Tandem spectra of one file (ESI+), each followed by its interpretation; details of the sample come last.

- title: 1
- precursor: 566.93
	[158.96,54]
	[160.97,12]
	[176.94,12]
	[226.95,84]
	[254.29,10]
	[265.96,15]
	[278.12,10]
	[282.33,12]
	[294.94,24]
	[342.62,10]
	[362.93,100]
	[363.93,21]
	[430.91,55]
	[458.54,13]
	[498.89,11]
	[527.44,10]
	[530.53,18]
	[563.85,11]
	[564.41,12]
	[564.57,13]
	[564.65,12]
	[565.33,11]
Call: Reads as inorganic or metal-containing ion. A better scan would help confirm this. RT = 11.7 min

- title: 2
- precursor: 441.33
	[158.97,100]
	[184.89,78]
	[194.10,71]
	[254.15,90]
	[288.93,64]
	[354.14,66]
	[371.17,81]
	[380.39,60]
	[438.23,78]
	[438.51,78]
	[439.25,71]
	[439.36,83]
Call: Tentative composition C24H50KO4+. Another ion of the same compound would help confirm this. RT = 10.5 min

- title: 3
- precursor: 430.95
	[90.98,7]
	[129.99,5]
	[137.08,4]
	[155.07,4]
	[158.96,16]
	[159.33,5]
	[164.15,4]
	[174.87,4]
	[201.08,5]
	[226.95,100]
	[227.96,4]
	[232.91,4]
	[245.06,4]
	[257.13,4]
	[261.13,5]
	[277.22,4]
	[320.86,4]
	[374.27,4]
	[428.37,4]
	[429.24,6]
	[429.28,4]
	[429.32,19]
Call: Reads as inorganic or metal-containing ion. A better scan would help confirm this. RT = 11.8 min

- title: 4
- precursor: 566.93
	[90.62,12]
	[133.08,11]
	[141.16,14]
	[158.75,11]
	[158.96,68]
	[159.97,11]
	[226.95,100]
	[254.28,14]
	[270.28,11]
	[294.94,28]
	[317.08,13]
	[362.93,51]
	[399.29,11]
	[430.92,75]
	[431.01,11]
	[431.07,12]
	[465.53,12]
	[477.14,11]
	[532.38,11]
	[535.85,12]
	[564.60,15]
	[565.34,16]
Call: Reads as inorganic or metal-containing ion. A better scan would help confirm this. RT = 11.2 min

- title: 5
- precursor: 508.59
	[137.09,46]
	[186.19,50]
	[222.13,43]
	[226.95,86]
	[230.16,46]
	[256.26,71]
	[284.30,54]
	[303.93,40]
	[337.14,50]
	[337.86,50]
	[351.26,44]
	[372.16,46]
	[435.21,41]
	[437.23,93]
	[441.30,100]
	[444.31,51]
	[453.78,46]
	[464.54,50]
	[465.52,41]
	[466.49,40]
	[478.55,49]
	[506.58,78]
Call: Composition C35H74N+; not identified further. A better scan would help confirm this. RT = 11.5 min

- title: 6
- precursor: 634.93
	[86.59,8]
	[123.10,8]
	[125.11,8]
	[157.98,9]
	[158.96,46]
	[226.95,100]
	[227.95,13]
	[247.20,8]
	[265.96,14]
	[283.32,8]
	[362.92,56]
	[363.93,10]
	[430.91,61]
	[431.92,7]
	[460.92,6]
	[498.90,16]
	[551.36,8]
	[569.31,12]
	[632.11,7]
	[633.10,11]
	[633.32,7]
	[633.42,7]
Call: Reads as inorganic or metal-containing ion. A better scan would help confirm this. RT = 11.7 min

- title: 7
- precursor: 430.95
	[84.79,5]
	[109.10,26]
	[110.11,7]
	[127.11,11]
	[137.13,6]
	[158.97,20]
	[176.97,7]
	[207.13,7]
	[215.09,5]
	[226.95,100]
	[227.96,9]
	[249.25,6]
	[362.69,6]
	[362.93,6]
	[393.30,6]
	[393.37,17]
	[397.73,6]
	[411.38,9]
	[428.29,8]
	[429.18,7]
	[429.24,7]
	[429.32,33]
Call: Reads as inorganic or metal-containing ion. A better scan would help confirm this. RT = 10.2 min

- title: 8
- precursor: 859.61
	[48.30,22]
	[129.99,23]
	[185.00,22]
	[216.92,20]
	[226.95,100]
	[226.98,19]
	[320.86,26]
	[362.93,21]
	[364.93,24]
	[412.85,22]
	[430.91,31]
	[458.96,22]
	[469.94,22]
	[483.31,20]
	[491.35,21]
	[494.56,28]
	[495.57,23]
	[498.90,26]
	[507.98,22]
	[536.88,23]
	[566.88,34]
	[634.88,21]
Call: Tentative composition C52H84NaO8+. Another ion of the same compound would help confirm this. RT = 11.7 min

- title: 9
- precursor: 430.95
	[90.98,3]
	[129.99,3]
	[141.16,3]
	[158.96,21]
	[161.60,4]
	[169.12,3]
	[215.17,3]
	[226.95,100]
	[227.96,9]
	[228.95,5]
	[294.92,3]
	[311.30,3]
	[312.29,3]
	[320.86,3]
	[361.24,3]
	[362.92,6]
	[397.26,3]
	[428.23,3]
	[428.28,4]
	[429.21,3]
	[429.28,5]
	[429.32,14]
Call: Reads as inorganic or metal-containing ion. A better scan would help confirm this. RT = 11.3 min

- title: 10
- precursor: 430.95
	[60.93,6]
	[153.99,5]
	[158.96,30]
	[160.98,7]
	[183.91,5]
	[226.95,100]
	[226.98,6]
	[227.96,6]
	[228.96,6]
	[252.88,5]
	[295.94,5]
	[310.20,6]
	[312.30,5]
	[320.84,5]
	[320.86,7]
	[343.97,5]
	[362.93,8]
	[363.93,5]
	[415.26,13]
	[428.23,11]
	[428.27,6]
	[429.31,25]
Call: Reads as inorganic or metal-containing ion. A better scan would help confirm this. RT = 10.7 min

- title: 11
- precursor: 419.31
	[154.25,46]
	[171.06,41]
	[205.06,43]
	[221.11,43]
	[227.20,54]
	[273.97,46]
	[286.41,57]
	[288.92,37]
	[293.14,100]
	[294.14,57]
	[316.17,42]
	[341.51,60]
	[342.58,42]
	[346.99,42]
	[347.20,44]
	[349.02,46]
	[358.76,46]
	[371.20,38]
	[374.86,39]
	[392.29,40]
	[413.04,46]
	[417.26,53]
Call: Tentative composition C24H44NaO4+. Another ion of the same compound would help confirm this. RT = 6.4 min

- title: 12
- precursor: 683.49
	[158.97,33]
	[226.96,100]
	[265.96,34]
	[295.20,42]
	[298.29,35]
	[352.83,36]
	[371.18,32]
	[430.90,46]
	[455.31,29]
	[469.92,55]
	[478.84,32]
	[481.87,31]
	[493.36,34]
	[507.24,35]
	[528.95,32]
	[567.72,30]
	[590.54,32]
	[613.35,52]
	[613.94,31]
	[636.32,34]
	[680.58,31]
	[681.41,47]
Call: Tentative composition C40H68NaO7+. Another ion of the same compound would help confirm this. RT = 11.0 min

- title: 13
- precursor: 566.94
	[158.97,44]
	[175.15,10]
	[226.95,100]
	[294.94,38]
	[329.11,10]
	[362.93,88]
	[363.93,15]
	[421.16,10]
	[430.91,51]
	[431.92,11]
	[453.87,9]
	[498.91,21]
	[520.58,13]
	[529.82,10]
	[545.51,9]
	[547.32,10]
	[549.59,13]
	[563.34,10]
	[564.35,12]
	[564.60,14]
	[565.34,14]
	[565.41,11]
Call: Reads as inorganic or metal-containing ion. A better scan would help confirm this. RT = 10.7 min

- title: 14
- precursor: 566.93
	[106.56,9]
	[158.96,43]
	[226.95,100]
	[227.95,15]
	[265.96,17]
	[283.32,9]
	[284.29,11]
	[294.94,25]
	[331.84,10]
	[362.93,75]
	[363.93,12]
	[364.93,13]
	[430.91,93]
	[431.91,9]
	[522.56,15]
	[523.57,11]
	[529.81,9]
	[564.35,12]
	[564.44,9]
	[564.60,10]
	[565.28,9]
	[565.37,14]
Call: Reads as inorganic or metal-containing ion. A better scan would help confirm this. RT = 12.2 min

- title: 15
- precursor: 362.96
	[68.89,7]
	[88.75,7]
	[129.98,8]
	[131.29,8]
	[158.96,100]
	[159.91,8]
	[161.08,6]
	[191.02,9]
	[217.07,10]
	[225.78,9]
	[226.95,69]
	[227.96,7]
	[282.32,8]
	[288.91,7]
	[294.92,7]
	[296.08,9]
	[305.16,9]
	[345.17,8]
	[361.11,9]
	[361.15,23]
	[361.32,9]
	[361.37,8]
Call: Reads as inorganic or metal-containing ion. A better scan would help confirm this. RT = 11.3 min

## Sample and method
Species: Cyanobacteria
Instrument: maXis
Preparation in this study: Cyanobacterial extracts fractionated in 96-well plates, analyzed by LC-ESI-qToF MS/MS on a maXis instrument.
Method: LC-ESI-qToF MS/MS, maXis
Project: Cyanobacteria
